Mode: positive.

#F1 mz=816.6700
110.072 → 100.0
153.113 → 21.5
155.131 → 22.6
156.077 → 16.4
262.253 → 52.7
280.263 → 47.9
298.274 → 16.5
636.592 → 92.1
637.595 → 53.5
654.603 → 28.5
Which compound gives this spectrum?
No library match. Formula: undetermined. Small ions: 156.077 C6H10N3O2+, 153.113 C7H13N4+, 110.072 C5H8N3+. RT = 363 s

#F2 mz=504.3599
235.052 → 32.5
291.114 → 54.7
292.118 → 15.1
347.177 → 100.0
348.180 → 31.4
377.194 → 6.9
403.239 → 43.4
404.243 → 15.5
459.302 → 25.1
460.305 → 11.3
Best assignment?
Best ion formula, uncertain: C32H46N3O2+. This scan alone may not settle the call. RT = 364 s.
Peak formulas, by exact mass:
- 459.302 C30H39N2O2+ (C2H7N lost)
- 403.239 C26H31N2O2+
- 347.177 C22H23N2O2+
- 291.114 C18H15N2O2+

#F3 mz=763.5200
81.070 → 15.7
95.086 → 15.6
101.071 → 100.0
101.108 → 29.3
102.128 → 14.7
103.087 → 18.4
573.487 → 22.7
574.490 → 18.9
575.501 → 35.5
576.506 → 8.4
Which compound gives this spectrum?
Best ion formula, uncertain: C40H75O13+. This ion alone may not settle the call. Some main peaks are unassigned, so the spectrum may be mixed. RT = 364 s

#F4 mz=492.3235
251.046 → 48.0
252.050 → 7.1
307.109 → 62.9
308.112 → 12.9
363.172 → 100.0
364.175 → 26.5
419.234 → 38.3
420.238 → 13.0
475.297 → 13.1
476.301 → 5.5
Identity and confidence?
The ion is C28H47NO4P+. RT = 365 s

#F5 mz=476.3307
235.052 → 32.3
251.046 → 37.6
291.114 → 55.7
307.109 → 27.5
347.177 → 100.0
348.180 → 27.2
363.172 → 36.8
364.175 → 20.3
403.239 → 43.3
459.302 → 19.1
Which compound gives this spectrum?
Best ion formula, uncertain: C28H47NO3P+. RT = 365 s

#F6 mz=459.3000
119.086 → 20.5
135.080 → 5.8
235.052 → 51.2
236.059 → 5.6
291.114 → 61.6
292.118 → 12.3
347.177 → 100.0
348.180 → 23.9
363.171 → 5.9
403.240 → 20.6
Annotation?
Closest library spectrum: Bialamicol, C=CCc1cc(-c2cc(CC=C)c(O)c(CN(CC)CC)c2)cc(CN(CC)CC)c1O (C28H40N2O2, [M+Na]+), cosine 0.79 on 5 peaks; too weak to name it. Formula: undetermined. Small ions: 135.080 C9H11O+, 119.086 C9H11+. RT = 366 s

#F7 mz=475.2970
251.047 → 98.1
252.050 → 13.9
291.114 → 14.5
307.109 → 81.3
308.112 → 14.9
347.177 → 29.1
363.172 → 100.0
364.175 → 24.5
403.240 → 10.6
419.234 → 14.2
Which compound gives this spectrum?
C28H44O4P+; most likely C28H43O4P as [M+H]+. No structure assigned. Class: Organic phosphoric acids and derivatives. RT = 366 s.
Chance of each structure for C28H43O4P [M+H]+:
- bis(2,4-ditert-butylphenyl) hydrogen phosphate, CC(C)(C)c1ccc(OP(=O)(O)Oc2ccc(C(C)(C)C)cc2C(C)(C)C)c(C(C)(C)C)c1 (0.30)
- bis(2,6-ditert-butylphenyl) hydrogen phosphate, CC(C)(C)c1cccc(C(C)(C)C)c1OP(=O)(O)Oc1c(C(C)(C)C)cccc1C(C)(C)C (0.07)
- CC(C)(C)CC(C)(C)c1ccc(OP(=O)(O)Oc2ccc(C(C)(C)CC(C)(C)C)cc2)cc1 (0.04)
- bis(3,5-ditert-butylphenyl) hydrogen phosphate, CC(C)(C)c1cc(OP(=O)(O)Oc2cc(C(C)(C)C)cc(C(C)(C)C)c2)cc(C(C)(C)C)c1 (0.03)
- other (0.56)
Peak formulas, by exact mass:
- 403.240 C24H36O3P+ (C4H8O lost)
- 363.172 C20H28O4P+
- 291.114 C16H20O3P+
- 251.047 C12H12O4P+

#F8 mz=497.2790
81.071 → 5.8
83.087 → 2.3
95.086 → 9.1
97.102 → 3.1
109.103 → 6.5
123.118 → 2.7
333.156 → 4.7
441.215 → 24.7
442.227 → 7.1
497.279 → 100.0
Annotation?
The ion is C28H43NaO4P+. This ion alone may not settle the call. RT = 367 s

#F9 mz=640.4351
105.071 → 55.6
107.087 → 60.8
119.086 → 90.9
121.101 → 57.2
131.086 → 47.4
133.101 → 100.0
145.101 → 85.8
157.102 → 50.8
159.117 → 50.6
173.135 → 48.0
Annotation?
Best ion formula, uncertain: C42H58NO4+. RT = 368 s

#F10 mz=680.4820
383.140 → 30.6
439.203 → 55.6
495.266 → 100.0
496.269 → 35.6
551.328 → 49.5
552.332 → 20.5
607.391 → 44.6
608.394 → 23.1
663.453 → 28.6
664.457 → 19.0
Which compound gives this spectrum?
Likely Tris(2,4-di-tert-butylphenyl)phosphate, CC(C)(C)c1ccc(OP(=O)(Oc2ccc(C(C)(C)C)cc2C(C)(C)C)Oc2ccc(C(C)(C)C)cc2C(C)(C)C)c(C(C)(C)C)c1 (C42H63O4P, [M+NH4]+). Class: Organic phosphoric acids and derivatives. RT = 369 s.
Chance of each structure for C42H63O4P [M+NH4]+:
- Tris(2,4-di-tert-butylphenyl)phosphate, CC(C)(C)c1ccc(OP(=O)(Oc2ccc(C(C)(C)C)cc2C(C)(C)C)Oc2ccc(C(C)(C)C)cc2C(C)(C)C)c(C(C)(C)C)c1 (0.85)
- other (0.15)
Peak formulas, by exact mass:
- 663.453 C42H64O4P+ (NH3 lost)
- 607.391 C38H56O4P+ (C4H11N lost)
- 551.328 C34H48O4P+
- 495.266 C30H40O4P+
- 439.203 C26H32O4P+
- 383.140 C22H24O4P+

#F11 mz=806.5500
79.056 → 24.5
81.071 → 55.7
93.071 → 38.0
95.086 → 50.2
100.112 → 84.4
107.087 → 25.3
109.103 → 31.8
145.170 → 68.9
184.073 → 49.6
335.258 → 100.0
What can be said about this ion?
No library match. Formula: undetermined. Small ions: 145.170 C8H21N2+, 100.112 C6H14N+, 95.086 C7H11+, 81.071 C6H9+. RT = 370 s

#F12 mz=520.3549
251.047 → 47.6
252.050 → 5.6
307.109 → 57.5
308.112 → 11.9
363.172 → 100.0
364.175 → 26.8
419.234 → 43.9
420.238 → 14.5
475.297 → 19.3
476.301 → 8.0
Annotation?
Tentatively bis(2,4-ditert-butylphenyl) ethyl phosphate, CCOP(=O)(Oc1ccc(C(C)(C)C)cc1C(C)(C)C)Oc1ccc(C(C)(C)C)cc1C(C)(C)C (C30H47O4P, [M+NH4]+). RT = 370 s.
Chance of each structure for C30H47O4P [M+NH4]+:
- bis(2,4-ditert-butylphenyl) ethyl phosphate, CCOP(=O)(Oc1ccc(C(C)(C)C)cc1C(C)(C)C)Oc1ccc(C(C)(C)C)cc1C(C)(C)C (0.67)
- other (0.33)
Peak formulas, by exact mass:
- 475.297 C28H44O4P+ (C2H7N lost)
- 419.234 C24H36O4P+
- 363.172 C20H28O4P+
- 251.047 C12H12O4P+

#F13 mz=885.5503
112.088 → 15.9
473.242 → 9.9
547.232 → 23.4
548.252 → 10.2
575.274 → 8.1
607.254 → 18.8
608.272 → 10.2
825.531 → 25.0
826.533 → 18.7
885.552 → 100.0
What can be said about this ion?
Best ion formula, uncertain: C55H73N4O6+. This scan alone may not settle the call. RT = 372 s

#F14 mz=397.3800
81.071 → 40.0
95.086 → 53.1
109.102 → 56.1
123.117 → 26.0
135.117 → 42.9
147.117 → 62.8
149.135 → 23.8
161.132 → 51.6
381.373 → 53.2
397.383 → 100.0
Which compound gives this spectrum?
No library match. Formula: undetermined. Small ions: 161.132 C12H17+, 147.117 C11H15+, 135.117 C10H15+, 123.117 C9H15+, 109.102 C8H13+, 95.086 C7H11+, 81.071 C6H9+. RT = 373 s

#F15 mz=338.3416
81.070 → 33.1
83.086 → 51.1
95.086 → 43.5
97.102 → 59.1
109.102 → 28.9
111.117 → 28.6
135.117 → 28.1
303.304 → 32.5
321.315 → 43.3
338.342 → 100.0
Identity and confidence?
C22H44NO+; most likely C22H43NO as [M+H]+. No structure assigned. Class: Fatty Acyls. RT = 373 s.
Peak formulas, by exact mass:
- 338.342 C22H44NO+ (precursor)
- 135.117 C10H15+
- 111.117 C8H15+
- 109.102 C8H13+
- 97.102 C7H13+
- 95.086 C7H11+
- 83.086 C6H11+
- 81.070 C6H9+

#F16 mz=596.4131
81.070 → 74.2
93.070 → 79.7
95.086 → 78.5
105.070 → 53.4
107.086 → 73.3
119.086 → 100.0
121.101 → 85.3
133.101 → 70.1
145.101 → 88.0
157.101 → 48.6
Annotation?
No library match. Formula: undetermined. Small ions: 157.101 C12H13+, 145.101 C11H13+, 133.101 C10H13+, 121.101 C9H13+, 119.086 C9H11+, 107.086 C8H11+, 105.070 C8H9+, 95.086 C7H11+, 93.070 C7H9+, 81.070 C6H9+. RT = 374 s

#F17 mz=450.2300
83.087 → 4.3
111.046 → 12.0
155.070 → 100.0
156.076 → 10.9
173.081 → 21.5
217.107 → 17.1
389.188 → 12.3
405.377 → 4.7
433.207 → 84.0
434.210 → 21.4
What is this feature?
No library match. Candidate ion formulas, none certain: C24H36NO5S+ 0.21. Small ions: 173.081 C8H13O4+, 155.070 C8H11O3+. RT = 374 s

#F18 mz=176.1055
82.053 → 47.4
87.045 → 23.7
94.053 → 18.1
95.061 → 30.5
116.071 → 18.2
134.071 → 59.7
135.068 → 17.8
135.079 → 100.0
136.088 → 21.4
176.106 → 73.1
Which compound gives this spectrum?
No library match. Formula: undetermined. Small ions: 134.071 C7H8N3+, 87.045 C4H7O2+. RT = 376 s

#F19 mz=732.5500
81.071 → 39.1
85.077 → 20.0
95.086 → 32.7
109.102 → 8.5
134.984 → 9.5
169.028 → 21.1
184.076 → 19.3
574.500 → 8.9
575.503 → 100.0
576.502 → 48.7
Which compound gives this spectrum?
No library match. Formula: undetermined. Small ions: 95.086 C7H11+, 81.071 C6H9+. RT = 376 s

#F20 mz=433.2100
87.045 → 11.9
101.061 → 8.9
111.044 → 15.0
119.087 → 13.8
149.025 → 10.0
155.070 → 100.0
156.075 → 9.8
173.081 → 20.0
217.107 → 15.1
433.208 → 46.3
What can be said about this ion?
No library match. Formula: undetermined. Small ions: 155.070 C8H11O3+, 111.044 C6H7O2+. RT = 378 s

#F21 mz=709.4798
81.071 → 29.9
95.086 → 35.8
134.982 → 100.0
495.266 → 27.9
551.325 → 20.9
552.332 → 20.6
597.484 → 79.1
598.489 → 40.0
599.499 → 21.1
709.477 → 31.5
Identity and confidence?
C38H71NaO8P+; most likely C38H71O8P as [M+Na]+. No structure assigned. RT = 380 s

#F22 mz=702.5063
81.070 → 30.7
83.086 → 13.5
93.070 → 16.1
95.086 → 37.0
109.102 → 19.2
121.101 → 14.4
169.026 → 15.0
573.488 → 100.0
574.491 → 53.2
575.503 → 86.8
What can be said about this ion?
Best ion formula, uncertain: C38H73NO8P+. RT = 380 s.
Chance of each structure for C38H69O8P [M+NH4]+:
- CCC=CCC=CCC=CCCCCCCCC(=O)OC(COC(=O)CCCCCCCCCCCCCCC)COP(=O)(O)OC (0.13)
- other (0.87)
Peak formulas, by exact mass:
- 573.488 C37H65O4+
- 169.026 C4H10O5P+
- 121.101 C9H13+
- 109.102 C8H13+
- 95.086 C7H11+
- 93.070 C7H9+
- 83.086 C6H11+
- 81.070 C6H9+

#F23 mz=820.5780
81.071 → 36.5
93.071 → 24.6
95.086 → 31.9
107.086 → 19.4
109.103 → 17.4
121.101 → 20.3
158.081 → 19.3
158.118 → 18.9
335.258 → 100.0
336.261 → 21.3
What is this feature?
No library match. Formula: undetermined. Small ions: 158.118 C8H16NO2+, 158.081 C7H12NO3+, 121.101 C9H13+, 107.086 C8H11+, 95.086 C7H11+, 93.071 C7H9+. RT = 381 s

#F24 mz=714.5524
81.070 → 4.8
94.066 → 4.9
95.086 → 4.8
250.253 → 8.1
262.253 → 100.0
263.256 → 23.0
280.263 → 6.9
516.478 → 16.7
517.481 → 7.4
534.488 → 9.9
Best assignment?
A weak lead: HexCer 34:2;O3, C40H75NO9, [M+H]+. RT = 382 s.
Peak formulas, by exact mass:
- 534.488 C34H64NO3+
- 516.478 C34H62NO2+
- 280.263 C18H34NO+
- 262.253 C18H32N+
- 250.253 C17H32N+
- 95.086 C7H11+
- 94.066 C6H8N+
- 81.070 C6H9+

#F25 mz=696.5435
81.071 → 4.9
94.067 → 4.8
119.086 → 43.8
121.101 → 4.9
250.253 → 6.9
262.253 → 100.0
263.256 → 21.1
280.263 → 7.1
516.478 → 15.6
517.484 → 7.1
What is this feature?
A weak lead: HexCer 34:3;O2, C40H73NO8, [M+H]+. RT = 382 s.
Peak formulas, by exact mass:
- 516.478 C34H62NO2+
- 262.253 C18H32N+
- 250.253 C17H32N+
- 121.101 C9H13+
- 119.086 C9H11+
- 81.071 C6H9+

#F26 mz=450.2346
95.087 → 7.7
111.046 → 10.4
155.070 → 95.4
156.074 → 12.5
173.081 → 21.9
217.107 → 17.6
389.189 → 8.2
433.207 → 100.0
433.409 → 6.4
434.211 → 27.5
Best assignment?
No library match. Candidate ion formulas, none certain: C20H36NO10+ 0.36. Small ions: 155.070 C8H11O3+. RT = 383 s

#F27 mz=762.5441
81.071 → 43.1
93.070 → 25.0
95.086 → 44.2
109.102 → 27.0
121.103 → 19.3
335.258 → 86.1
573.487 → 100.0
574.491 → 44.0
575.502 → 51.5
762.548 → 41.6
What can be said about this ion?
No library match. Formula: undetermined. Small ions: 109.102 C8H13+, 95.086 C7H11+, 93.070 C7H9+, 81.071 C6H9+. RT = 383 s

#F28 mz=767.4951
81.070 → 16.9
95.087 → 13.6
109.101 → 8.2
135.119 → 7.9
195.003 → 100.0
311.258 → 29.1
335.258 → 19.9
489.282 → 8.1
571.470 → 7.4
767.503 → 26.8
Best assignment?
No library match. Formula: undetermined. Small ions: 109.101 C8H13+, 81.070 C6H9+. RT = 384 s

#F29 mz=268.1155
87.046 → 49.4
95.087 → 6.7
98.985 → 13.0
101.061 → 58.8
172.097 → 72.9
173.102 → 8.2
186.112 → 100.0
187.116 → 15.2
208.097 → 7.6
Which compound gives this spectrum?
C11H19NNaO5+; most likely C11H19NO5 as [M+Na]+. No structure assigned. Class: Carboxylic acids and derivatives. This ion alone may not settle the call. RT = 385 s.
Peak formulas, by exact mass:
- 208.097 C11H14NO3+ (H5NaO2 lost)
- 186.112 C9H16NO3+ (C2H3NaO2 lost)
- 172.097 C8H14NO3+ (C3H5NaO2 lost)
- 95.087 C7H11+

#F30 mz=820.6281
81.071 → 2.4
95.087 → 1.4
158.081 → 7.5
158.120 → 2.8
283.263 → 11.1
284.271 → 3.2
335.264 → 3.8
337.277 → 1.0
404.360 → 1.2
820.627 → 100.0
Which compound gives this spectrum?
The ion is C46H87NNaO9+. This ion alone may not settle the call. RT = 386 s

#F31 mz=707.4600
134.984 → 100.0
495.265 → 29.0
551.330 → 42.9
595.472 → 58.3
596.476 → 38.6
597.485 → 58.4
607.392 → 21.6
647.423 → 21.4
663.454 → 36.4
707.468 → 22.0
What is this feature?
Best ion formula, uncertain: C38H69NaO8P+. This scan alone may not settle the call. RT = 387 s

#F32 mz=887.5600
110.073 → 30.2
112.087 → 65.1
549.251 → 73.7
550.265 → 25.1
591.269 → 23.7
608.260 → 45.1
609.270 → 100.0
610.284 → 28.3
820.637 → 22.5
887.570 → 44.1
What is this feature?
Best ion formula, uncertain: C55H73N4O6+. What was isolated is the M+2 isotope of that ion. RT = 390 s

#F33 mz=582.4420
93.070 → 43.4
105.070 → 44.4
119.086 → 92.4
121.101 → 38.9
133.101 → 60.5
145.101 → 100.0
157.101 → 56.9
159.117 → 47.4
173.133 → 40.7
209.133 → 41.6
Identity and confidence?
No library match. Candidate ion formulas, none certain: C39H56N3O+ 0.20. Small ions: 173.133 C13H17+, 159.117 C12H15+, 157.101 C12H13+, 145.101 C11H13+, 133.101 C10H13+, 121.101 C9H13+, 119.086 C9H11+, 105.070 C8H9+, 93.070 C7H9+. RT = 391 s

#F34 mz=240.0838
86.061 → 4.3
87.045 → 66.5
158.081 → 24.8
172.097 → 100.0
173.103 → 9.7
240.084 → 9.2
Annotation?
C9H15NNaO5+; most likely C9H15NO5 as [M+Na]+. No structure assigned. This ion alone may not settle the call. RT = 392 s.
Peak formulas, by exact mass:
- 240.084 C9H15NNaO5+ (precursor)
- 172.097 C8H14NO3+ (CHNaO2 lost)
- 158.081 C7H12NO3+ (C2H3NaO2 lost)
- 87.045 C4H7O2+

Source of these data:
Sample origin: Zea mays
Acquired on: Q-Exactive
Study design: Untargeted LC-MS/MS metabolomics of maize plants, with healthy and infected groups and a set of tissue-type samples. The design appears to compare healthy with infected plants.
Health: healthy
Method: Q-Exactive LC-MS/MS
Project: 3D-Maize I
